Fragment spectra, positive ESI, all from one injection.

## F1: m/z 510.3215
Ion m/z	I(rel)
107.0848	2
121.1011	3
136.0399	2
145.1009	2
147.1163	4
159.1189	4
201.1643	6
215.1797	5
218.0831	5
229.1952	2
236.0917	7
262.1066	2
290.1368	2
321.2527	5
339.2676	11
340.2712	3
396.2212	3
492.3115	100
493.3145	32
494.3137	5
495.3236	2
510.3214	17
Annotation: Tentative composition C31H44NO5+. Likely class: Steroids and steroid derivatives. (p = 0.89). RT = 5.1 min.
Assigned peaks: 201.1643: C15H21+; 215.1797: C16H23+; 236.0917: C12H14NO4+; 339.2676: C24H35O+; 492.3115: C31H42NO4+; 510.3214: precursor

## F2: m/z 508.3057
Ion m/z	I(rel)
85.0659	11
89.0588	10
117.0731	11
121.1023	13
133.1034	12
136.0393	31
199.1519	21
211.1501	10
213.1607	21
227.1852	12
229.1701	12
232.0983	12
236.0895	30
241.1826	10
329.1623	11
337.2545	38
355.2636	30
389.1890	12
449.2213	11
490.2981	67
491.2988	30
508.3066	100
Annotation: Tentative composition C31H42NO5+. Another ion of the same compound would help confirm this. RT = 5.3 min

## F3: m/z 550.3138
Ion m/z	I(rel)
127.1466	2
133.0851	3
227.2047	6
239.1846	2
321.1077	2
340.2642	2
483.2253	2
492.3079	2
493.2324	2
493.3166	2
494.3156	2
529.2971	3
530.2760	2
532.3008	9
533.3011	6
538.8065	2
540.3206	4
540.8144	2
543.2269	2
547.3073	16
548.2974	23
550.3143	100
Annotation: Composition C31H45NNaO6+; not identified further. Another ion of the same compound would help confirm this. RT = 5.5 min

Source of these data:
Source: Homo sapiens
MS platform: maXis impact HD
Run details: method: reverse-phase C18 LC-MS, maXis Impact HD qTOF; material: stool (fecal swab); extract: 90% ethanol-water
Study: American Gut Phase 1 - Metabolomics
Keywords: human, stool, fecal, metabolome
